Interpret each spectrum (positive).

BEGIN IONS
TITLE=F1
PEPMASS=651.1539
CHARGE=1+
271.0967 100 C16H15O4+
433.2305 5
475.2897 2
519.2014 60
565.2426 4
END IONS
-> Ion formula C29H31O17+; adduct and structure open. This scan alone may not settle the call. Confidence 0.98. RT = 48.5 min CE 35.

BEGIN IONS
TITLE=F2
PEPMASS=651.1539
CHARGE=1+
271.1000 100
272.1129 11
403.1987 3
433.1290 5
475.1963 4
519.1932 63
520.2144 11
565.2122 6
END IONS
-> Ion formula C29H31O17+; adduct and structure open. This scan alone may not settle the call. RT = 48.5 min CE 35.

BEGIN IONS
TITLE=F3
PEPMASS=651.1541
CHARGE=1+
271.1174 100 C13H19O6+
403.2500 2
433.1437 5
475.3168 3
519.2764 59
565.1790 6
END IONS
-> Ion formula C29H31O17+; adduct and structure open. This scan alone may not settle the call. Confidence 0.98. RT = 48.5 min CE 35.

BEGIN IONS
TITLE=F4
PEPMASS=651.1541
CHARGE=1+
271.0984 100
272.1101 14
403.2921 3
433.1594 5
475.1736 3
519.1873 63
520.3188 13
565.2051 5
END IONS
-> Ion formula C29H31O17+; adduct and structure open. This scan alone may not settle the call. RT = 48.5 min CE 35.

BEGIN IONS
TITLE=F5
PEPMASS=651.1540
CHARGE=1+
271.0977 100 C16H15O4+
403.2460 2
433.2578 6
475.2634 4
519.2369 61
565.2272 5
END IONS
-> Ion formula C29H31O17+; adduct and structure open. This scan alone may not settle the call. Confidence 0.98. RT = 48.5 min CE 35.

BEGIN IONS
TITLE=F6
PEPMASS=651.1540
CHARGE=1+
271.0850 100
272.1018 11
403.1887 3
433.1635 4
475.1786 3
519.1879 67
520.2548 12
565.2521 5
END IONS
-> Ion formula C29H31O17+; adduct and structure open. This scan alone may not settle the call. Some main peaks are unassigned, so the spectrum may be mixed. RT = 48.5 min CE 35.

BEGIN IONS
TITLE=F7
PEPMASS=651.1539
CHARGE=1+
271.1029 100 C9H19O9+
403.1985 2
433.1624 6
475.2416 3
519.2175 63
565.1514 6
END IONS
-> Ion formula C29H31O17+; adduct and structure open. This scan alone may not settle the call. Confidence 0.98. RT = 48.6 min CE 35.

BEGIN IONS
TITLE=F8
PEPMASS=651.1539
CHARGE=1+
271.0976 100 C16H15O4+
272.2147 13
403.2258 3
433.1324 4
475.1688 2
519.2131 65
520.2748 13
565.1661 5
END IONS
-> Ion formula C29H31O17+; adduct and structure open. This scan alone may not settle the call. Confidence 0.98. RT = 48.6 min CE 35.

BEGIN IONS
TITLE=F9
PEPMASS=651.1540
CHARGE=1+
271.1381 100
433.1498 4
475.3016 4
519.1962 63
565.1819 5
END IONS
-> Ion formula C29H31O17+; adduct and structure open. This scan alone may not settle the call. RT = 48.6 min CE 35.

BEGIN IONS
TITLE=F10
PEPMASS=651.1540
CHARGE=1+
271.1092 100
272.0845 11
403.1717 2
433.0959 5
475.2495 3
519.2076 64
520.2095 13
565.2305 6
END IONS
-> Ion formula C29H31O17+; adduct and structure open. This scan alone may not settle the call. RT = 48.6 min CE 35.

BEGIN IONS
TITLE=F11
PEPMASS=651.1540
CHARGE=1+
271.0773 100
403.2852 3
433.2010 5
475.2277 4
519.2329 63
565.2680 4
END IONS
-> Ion formula C29H31O17+; adduct and structure open. This scan alone may not settle the call. RT = 48.6 min CE 35.

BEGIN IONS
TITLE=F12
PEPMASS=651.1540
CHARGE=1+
271.0746 100 C19H11O2+
272.1245 12 C13H20O6+•
403.1568 3
433.1228 5
475.2016 3
519.1855 58 C26H31O11+ (C3O6 lost)
520.2321 12
565.1741 4
END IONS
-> Ion formula C29H31O17+; adduct and structure open. This scan alone may not settle the call. Confidence 0.98. RT = 48.6 min CE 35.

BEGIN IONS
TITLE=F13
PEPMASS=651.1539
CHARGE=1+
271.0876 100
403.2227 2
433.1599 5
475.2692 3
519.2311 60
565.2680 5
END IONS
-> Ion formula C29H31O17+; adduct and structure open. This scan alone may not settle the call. Some main peaks are unassigned, so the spectrum may be mixed. RT = 48.6 min CE 35.

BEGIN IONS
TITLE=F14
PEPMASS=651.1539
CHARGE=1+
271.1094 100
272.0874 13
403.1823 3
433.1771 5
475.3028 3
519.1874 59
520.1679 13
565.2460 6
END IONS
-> Ion formula C29H31O17+; adduct and structure open. This scan alone may not settle the call. RT = 48.6 min CE 35.

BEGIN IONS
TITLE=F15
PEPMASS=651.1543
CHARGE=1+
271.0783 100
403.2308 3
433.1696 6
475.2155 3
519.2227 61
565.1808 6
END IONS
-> Ion formula C29H31O17+; adduct and structure open. This scan alone may not settle the call. Some main peaks are unassigned, so the spectrum may be mixed. RT = 48.6 min CE 35.

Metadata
Listed for the study as a whole: Petroselinum crispum, blank sample
Mass spectrometer: LTQ-FT (Thermo Fisher Scientific)
This injection: treatment: cultivation shelf grown, 15N labeled; cultivar: Paramount; organism: Petroselinum crispum; tissue: root
Dataset: LC-MS analysis of parsley
